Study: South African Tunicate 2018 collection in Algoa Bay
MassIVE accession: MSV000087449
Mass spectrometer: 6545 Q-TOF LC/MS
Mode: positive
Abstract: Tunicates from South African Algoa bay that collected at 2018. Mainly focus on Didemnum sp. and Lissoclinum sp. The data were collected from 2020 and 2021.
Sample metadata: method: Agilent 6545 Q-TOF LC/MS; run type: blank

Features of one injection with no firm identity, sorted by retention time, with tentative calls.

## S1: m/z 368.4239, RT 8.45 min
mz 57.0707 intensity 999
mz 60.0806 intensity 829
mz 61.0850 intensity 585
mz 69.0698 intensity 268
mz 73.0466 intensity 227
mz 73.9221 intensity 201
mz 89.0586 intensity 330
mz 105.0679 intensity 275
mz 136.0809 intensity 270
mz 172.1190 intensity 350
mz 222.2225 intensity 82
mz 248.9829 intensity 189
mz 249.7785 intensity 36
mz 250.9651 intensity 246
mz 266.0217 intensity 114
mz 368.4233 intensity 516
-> Composition C25H54N+; not identified further. A better scan would help confirm this. Some main peaks are unassigned, so the spectrum may be mixed.

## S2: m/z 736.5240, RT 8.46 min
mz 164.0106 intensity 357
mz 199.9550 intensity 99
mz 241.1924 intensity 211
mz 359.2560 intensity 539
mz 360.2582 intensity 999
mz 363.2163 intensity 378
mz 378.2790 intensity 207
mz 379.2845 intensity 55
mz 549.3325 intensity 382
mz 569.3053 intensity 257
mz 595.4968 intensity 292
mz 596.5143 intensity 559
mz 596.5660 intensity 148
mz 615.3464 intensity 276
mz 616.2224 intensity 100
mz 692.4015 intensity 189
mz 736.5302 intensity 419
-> Formula candidates: C40H76NNaO7P+ 0.23.

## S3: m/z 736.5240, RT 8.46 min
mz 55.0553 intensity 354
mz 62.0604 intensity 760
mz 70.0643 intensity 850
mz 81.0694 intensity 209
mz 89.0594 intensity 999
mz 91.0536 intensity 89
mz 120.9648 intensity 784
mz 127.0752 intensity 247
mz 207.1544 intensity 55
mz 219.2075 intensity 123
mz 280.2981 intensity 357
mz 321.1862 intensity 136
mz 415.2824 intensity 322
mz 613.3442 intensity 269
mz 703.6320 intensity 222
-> Small ions: 91.0536 C7H7+, 89.0594 C4H9O2+, 81.0694 C6H9+, 70.0643 C4H8N+, 62.0604 C2H8NO+. Commonly read as 89.0594 (polyethylene glycol unit), 70.0643 (proline immonium), though other structures fit.

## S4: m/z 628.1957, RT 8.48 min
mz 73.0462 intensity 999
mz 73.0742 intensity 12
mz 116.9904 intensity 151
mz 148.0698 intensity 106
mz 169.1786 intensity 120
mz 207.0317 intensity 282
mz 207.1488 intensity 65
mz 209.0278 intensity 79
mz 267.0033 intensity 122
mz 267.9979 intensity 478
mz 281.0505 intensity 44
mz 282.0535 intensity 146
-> Likely siloxane background ion. Confidence 0.95.

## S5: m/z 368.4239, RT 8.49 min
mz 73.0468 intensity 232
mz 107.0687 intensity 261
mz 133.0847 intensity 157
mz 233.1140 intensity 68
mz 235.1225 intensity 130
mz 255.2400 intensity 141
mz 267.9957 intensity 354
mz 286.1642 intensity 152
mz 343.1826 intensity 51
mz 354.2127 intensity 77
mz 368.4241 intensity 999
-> Composition C25H54N+; not identified further. A better scan would help confirm this. Some main peaks are unassigned, so the spectrum may be mixed.

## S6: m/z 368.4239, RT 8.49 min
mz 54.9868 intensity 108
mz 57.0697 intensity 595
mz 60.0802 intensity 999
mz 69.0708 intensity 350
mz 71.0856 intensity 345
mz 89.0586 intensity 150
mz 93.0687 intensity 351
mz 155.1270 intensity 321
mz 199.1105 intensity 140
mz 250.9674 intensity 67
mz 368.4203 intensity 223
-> Ion formula probably C25H54N+. Likely class: Organonitrogen compounds. Confidence 0.85.
Fragment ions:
- 57.0697 = C4H9+
- 60.0802 = C3H10N+
- 69.0708 = C5H9+
- 71.0856 = C5H11+
Chance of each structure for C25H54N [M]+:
- docosyl(trimethyl)azanium, CCCCCCCCCCCCCCCCCCCCCC[N+](C)(C)C 0.30
- not listed 0.70

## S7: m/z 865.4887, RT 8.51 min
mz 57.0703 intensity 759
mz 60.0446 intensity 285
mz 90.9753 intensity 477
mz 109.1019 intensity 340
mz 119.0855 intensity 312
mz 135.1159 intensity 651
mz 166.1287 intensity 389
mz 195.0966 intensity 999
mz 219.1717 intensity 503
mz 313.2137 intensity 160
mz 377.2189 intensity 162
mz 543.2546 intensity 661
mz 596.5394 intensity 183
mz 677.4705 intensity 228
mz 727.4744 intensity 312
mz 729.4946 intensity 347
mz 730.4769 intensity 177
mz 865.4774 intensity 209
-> Small ions: 135.1159 C10H15+, 119.0855 C9H11+, 109.1019 C8H13+, 60.0446 C2H6NO+, 57.0703 C4H9+.

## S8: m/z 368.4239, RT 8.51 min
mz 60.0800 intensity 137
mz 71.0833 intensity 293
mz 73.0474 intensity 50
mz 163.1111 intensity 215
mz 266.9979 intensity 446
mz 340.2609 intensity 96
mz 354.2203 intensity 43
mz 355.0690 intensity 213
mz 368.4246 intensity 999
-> Composition C25H54N+; not identified further. A better scan would help confirm this. Some main peaks are unassigned, so the spectrum may be mixed.

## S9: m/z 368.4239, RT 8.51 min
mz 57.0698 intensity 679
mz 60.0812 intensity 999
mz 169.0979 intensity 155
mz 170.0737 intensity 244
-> Ion formula probably C25H54N+. Likely class: Organonitrogen compounds. Confidence 0.54.
Fragment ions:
- 57.0698 = C4H9+
- 60.0812 = C3H10N+
Chance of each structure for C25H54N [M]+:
- docosyl(trimethyl)azanium, CCCCCCCCCCCCCCCCCCCCCC[N+](C)(C)C 0.09
- methyltrioctylammonium, CCCCCCCC[N+](C)(CCCCCCCC)CCCCCCCC 0.03
- not listed 0.88

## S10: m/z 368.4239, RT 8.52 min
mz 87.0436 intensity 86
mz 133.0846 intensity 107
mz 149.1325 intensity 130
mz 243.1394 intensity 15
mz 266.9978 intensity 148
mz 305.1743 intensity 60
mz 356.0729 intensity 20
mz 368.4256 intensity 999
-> Composition C25H54N+; not identified further. A better scan would help confirm this.

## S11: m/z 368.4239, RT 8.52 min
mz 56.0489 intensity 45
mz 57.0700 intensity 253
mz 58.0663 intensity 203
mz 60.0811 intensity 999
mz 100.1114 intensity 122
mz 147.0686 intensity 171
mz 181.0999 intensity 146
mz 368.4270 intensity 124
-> C25H54N+; most likely C25H54N as [M]+. No structure assigned. Likely class: Organonitrogen compounds. Confidence 0.73.
Fragment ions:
- 57.0700 = C4H9+
- 60.0811 = C3H10N+
- 100.1114 = C6H14N+
- 368.4270 = C25H54N+ precursor
Chance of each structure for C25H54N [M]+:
- docosyl(trimethyl)azanium, CCCCCCCCCCCCCCCCCCCCCC[N+](C)(C)C 0.39
- not listed 0.61

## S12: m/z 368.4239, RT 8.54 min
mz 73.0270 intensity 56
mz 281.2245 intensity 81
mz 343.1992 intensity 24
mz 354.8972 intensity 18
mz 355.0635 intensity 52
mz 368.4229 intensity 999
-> Composition C25H54N+; not identified further. A better scan would help confirm this.

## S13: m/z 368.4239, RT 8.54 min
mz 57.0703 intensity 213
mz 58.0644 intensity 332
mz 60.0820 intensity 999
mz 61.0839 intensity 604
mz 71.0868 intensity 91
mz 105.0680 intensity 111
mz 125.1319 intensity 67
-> Composition C25H54N+; not identified further. A better scan would help confirm this.

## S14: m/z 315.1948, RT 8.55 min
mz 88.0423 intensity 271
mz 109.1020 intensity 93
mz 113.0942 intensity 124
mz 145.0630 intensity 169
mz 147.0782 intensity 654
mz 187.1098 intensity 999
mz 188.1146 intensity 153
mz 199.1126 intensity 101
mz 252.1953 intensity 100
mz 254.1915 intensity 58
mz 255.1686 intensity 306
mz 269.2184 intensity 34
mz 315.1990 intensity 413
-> C20H27O3+; most likely C20H26O3 as [M+H]+. No structure assigned. Some main peaks are unassigned, so the spectrum may be mixed.

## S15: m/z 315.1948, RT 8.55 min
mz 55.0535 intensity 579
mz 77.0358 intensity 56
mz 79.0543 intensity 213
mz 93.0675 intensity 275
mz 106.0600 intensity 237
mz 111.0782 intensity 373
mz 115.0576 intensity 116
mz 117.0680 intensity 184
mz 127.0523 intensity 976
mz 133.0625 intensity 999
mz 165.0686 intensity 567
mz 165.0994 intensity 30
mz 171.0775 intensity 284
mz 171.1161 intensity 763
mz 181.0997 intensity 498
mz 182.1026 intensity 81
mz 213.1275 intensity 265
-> Ion formula probably C20H27O3+. A better scan would help confirm this. Some main peaks are unassigned, so the spectrum may be mixed.

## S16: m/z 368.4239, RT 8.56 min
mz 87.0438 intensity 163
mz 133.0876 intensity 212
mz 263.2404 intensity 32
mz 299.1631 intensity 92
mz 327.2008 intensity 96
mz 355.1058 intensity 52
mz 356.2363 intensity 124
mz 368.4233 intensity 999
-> Composition C25H54N+; not identified further. A better scan would help confirm this.

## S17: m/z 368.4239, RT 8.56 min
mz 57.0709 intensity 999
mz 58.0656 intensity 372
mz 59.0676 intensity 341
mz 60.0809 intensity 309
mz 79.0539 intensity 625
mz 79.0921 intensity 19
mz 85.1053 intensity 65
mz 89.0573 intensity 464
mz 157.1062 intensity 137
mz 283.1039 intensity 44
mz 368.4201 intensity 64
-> Composition C25H54N+; not identified further. A better scan would help confirm this.

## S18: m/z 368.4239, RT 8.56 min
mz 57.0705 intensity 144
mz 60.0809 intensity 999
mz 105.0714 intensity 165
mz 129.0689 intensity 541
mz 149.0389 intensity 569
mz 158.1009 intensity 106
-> Composition C25H54N+; not identified further. A better scan would help confirm this.

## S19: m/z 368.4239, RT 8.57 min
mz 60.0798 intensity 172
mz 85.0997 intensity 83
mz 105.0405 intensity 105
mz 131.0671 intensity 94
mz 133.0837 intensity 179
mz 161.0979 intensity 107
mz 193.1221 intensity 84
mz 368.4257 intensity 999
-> Composition C25H54N+; not identified further. A better scan would help confirm this.

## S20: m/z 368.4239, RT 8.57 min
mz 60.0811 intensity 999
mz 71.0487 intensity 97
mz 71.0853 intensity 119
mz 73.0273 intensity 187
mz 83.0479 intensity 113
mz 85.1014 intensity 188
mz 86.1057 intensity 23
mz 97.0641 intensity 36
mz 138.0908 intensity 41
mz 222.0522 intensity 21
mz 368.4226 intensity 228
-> [M]+ of C25H54N; a weak lead is docosyl(trimethyl)azanium, CCCCCCCCCCCCCCCCCCCCCC[N+](C)(C)C or something close to it. Confidence 0.52.
Fragment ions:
- 60.0811 = C3H10N+
- 71.0853 = C5H11+
- 85.1014 = C6H13+
- 368.4226 = C25H54N+ precursor
Chance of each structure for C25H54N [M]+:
- docosyl(trimethyl)azanium, CCCCCCCCCCCCCCCCCCCCCC[N+](C)(C)C 0.43
- not listed 0.57

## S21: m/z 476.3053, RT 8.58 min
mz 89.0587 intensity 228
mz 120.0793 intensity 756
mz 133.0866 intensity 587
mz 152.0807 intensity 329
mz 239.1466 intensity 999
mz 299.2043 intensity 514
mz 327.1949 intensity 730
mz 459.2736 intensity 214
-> Ion formula probably C20H46NO11+. A better scan would help confirm this.

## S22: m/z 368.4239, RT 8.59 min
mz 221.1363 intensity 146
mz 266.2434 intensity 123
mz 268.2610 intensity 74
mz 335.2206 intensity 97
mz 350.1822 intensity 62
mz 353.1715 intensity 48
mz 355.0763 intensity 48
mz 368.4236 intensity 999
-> Ion formula probably C25H54N+. A better scan would help confirm this.

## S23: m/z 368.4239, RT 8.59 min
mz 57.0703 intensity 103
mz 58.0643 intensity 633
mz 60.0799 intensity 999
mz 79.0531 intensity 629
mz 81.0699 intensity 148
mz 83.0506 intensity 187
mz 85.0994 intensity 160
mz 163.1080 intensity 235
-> Small ions: 81.0699 C6H9+, 60.0799 C3H10N+, 58.0643 C3H8N+, 57.0703 C4H9+.

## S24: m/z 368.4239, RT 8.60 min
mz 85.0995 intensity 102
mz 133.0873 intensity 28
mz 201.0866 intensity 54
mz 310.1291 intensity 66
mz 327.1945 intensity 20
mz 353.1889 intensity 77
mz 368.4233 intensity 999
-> Composition C25H54N+; not identified further. A better scan would help confirm this.

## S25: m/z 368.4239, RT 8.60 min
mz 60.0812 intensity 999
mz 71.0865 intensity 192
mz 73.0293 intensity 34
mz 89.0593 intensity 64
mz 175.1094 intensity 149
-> Ion formula probably C25H54N+. Likely class: Organonitrogen compounds. Confidence 0.72.
Fragment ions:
- 60.0812 = C3H10N+
- 71.0865 = C5H11+
